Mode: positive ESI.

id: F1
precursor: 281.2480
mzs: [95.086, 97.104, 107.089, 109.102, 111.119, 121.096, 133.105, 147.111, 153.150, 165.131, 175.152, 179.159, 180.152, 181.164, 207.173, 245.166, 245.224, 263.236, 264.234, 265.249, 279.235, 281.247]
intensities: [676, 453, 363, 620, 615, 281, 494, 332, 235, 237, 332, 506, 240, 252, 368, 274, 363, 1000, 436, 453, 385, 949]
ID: Ion formula C18H33O2+; adduct and structure open. Some main peaks are unassigned, so the spectrum may be mixed. Elutes at 7.4 min.

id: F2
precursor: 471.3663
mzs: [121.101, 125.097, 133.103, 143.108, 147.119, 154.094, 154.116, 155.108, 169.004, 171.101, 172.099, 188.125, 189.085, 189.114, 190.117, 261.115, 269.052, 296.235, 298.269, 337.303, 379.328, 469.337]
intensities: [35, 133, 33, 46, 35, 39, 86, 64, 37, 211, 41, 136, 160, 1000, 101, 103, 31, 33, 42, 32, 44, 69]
label: [null, "C8H13O+", null, "C8H15O2+", null, null, null, "C9H15O2+", null, "C9H15O3+", null, null, null, "C9H17O4+", null, null, null, null, null, null, null, null]
ID: Best ion formula, uncertain: C27H51O6+. Confidence 0.71. Elutes at 7.4 min.
Chance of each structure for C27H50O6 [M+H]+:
CCCCCC(C(=O)OOC(=O)C1(C(C)CC(C)(C)C)OO1)(C(C)CC(C)(C)C)C(C)(C)C (0.10)
12-(8-carboxyoctanoyloxy)octadecanoic acid, CCCCCCC(CCCCCCCCCCC(=O)O)OC(=O)CCCCCCCC(=O)O (0.09)
none of these (0.81)

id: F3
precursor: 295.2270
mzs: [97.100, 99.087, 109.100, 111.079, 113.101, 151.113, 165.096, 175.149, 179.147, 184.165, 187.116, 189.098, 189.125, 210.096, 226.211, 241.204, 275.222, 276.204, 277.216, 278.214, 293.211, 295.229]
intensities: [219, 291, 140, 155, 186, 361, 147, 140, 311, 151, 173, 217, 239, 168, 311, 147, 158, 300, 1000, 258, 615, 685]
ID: Best ion formula, uncertain: C18H31O3+. Some main peaks are unassigned, so the spectrum may be mixed. Elutes at 7.5 min.

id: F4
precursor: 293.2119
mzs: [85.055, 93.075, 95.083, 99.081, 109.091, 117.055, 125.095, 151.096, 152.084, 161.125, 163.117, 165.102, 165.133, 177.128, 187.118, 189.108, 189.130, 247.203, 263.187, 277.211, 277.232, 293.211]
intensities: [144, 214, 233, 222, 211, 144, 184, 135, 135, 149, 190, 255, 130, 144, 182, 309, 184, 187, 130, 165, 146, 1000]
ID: Best ion formula, uncertain: C18H29O3+. This scan alone may not settle the call. Some main peaks are unassigned, so the spectrum may be mixed. Elutes at 7.5 min.

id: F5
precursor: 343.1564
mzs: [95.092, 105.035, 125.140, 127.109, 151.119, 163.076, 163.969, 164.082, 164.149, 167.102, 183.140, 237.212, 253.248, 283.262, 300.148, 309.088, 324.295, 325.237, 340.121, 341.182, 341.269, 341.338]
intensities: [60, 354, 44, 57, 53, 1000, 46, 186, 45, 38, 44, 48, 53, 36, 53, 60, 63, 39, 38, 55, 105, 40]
label: [null, "C7H5O+", null, null, null, "C10H11O2+", null, null, null, null, null, null, null, null, null, null, null, null, null, null, null, null]
ID: [M+H]+ of C20H22O5; best candidate, uncertain: Di(propylene glycol) dibenzoate, CC(COCC(C)OC(=O)c1ccccc1)OC(=O)c1ccccc1. This scan alone may not settle the call. Confidence 0.64. Elutes at 7.5 min.
Chance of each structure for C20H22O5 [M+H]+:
Di(propylene glycol) dibenzoate, CC(COCC(C)OC(=O)c1ccccc1)OC(=O)c1ccccc1 (0.64)
3-(3-benzoyloxypropoxy)propyl benzoate, O=C(OCCCOCCCOC(=O)c1ccccc1)c1ccccc1 (0.08)
2-(2-benzoyloxypropoxy)propyl benzoate, CC(COC(=O)c1ccccc1)OCC(C)OC(=O)c1ccccc1 (0.07)
3-(2-benzoyloxypropoxy)propyl benzoate, CC(COCCCOC(=O)c1ccccc1)OC(=O)c1ccccc1 (0.03)
none of these (0.18)

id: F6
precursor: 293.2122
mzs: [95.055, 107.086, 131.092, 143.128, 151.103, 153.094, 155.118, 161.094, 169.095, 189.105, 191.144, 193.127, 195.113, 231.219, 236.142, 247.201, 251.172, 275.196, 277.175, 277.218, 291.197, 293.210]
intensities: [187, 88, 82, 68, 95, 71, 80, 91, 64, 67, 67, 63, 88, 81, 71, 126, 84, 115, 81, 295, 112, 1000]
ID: Best ion formula, uncertain: C18H29O3+. This scan alone may not settle the call. Elutes at 7.6 min.

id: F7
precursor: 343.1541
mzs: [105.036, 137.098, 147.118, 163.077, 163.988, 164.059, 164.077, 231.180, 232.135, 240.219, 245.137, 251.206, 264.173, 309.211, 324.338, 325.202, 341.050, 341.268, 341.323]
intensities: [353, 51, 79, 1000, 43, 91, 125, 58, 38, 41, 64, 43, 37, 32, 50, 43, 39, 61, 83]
label: [null, null, "C11H15+", "C10H11O2+", null, null, null, null, null, null, null, null, null, null, null, null, null, null, null]
ID: [M+H]+ of C20H22O5; best candidate, uncertain: Di(propylene glycol) dibenzoate, CC(COCC(C)OC(=O)c1ccccc1)OC(=O)c1ccccc1. This scan alone may not settle the call. Confidence 0.65. Elutes at 7.6 min.
Chance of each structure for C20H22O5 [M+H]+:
Di(propylene glycol) dibenzoate, CC(COCC(C)OC(=O)c1ccccc1)OC(=O)c1ccccc1 (0.65)
3-(3-benzoyloxypropoxy)propyl benzoate, O=C(OCCCOCCCOC(=O)c1ccccc1)c1ccccc1 (0.08)
2-(2-benzoyloxypropoxy)propyl benzoate, CC(COC(=O)c1ccccc1)OCC(C)OC(=O)c1ccccc1 (0.07)
3-(2-benzoyloxypropoxy)propyl benzoate, CC(COCCCOC(=O)c1ccccc1)OC(=O)c1ccccc1 (0.03)
none of these (0.17)

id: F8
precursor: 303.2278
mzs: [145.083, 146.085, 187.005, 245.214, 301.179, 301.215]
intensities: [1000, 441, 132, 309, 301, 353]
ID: Best ion formula, uncertain: C18H32NaO2+. This ion alone may not settle the call. Elutes at 7.6 min.

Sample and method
Organism or sample type: Homo sapiens
Acquired on: maXis
Study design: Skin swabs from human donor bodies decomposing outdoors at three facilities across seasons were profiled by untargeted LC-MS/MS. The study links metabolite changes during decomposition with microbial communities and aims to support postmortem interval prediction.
Extract: 80% methanol
Clinical group: deceased
Material: skin swab
Method: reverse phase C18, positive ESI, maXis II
Treatment: decomposition of donor body outdoors
Project: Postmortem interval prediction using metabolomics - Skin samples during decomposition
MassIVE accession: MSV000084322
